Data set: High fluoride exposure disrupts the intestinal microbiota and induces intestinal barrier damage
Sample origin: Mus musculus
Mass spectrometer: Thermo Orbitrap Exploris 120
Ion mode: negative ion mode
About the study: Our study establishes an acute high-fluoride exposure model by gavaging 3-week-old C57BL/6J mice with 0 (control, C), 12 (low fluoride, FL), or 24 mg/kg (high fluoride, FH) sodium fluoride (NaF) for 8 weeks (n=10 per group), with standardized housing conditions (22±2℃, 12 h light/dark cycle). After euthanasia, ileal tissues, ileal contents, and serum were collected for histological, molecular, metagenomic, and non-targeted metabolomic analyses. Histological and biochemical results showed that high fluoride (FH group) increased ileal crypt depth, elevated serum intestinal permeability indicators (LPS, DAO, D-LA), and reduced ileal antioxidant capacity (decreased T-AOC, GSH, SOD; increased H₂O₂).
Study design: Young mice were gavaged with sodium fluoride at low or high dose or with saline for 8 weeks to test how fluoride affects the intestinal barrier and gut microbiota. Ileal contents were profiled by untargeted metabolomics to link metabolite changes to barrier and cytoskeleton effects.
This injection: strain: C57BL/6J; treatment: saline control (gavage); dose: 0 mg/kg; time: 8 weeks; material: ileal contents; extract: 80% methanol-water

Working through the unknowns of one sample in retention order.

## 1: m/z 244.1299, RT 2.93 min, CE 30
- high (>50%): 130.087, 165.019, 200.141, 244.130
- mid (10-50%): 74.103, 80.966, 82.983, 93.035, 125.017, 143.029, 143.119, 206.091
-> Neutral losses: CO2 to 200.141. Likely formula C10H19N3O4 ([M-H]-, ion C10H18N3O4-). Class: Carboxylic acids and derivatives. This scan alone may not settle the call. The spectrum may be mixed.

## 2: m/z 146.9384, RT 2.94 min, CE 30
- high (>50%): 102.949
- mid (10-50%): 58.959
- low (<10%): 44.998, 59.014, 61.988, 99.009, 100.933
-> Likely iron adduct ion: FeC2H3O4-.

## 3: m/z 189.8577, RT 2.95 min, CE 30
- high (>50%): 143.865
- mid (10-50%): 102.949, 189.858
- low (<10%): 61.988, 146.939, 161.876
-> Reads as inorganic or metal-containing ion. This scan alone may not settle the call.

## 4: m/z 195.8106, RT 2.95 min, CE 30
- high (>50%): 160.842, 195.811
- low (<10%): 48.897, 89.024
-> Reads as inorganic or metal-containing ion. This scan alone may not settle the call.

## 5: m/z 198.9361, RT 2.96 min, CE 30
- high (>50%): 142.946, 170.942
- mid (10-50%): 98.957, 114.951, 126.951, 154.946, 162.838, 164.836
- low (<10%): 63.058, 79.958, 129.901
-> Reads as inorganic or metal-containing ion.

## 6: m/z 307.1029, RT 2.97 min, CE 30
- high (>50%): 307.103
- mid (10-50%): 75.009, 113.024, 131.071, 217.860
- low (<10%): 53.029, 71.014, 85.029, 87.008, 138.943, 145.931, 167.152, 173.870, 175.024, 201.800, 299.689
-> Neutral losses: C6H8O6 to 131.071. Likely formula C12H20O9 ([M-H]-, ion C12H19O9-).
Ranked candidates for C12H20O9 [M-H]-: CC(=O)CC(O)C(C)OC1OC(C(=O)O)C(O)C(O)C1O: 0.24; CC(C)(C)OC(=O)COC1OC(C(=O)O)C(O)C(O)C1O: 0.10; none of these: 0.66

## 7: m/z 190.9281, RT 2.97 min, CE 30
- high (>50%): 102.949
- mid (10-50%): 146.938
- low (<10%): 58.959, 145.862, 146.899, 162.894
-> Reads as inorganic or metal-containing ion.

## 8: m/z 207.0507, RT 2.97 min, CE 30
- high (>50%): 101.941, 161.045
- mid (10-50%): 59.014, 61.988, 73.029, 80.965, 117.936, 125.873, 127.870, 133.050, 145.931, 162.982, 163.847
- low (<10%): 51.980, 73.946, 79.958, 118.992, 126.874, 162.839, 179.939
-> Neutral losses: CH2O2 to 161.045, C2H2O3 to 133.050. The ion is C7H11O7-. Some main peaks are unassigned, so the spectrum may be mixed.

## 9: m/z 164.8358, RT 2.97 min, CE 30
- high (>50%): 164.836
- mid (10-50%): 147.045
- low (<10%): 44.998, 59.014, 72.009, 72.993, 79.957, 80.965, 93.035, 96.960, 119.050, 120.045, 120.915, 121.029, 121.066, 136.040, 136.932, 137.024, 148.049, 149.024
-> Unassigned.

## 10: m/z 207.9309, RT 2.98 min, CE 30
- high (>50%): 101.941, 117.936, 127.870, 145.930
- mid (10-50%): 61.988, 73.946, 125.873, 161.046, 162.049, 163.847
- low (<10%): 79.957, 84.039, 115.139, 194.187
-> Reads as inorganic or metal-containing ion.

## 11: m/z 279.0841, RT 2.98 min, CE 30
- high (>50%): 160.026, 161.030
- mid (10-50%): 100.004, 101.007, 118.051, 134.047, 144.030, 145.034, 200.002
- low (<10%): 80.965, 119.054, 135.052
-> Unknown.

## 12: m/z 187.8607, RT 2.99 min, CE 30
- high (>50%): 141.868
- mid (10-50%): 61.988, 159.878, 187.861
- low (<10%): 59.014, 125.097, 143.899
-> Reads as inorganic or metal-containing ion.

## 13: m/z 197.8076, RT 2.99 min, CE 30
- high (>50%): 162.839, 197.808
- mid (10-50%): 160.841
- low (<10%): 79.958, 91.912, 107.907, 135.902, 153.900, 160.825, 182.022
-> Reads as inorganic or metal-containing ion.

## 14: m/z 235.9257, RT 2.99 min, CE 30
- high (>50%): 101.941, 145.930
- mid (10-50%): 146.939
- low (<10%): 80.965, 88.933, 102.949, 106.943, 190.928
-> Reads as inorganic or metal-containing ion.

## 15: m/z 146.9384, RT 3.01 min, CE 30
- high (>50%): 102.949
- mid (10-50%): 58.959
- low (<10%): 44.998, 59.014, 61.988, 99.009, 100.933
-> Likely iron adduct ion: FeC2H3O4-.

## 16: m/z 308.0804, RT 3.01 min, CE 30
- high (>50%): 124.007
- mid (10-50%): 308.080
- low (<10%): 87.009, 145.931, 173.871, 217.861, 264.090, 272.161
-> Likely formula C11H19NO7S ([M-H]-, ion C11H18NO7S-).

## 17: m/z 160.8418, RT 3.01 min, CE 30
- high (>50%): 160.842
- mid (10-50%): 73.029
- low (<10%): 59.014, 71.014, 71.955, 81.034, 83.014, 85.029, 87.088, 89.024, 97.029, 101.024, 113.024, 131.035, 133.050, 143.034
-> Unassigned.

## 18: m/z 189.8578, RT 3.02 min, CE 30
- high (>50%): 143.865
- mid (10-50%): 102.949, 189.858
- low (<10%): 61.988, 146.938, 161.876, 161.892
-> Reads as inorganic or metal-containing ion. This scan alone may not settle the call.

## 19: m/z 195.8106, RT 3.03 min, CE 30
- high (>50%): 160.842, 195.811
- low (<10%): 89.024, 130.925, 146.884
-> Reads as inorganic or metal-containing ion.
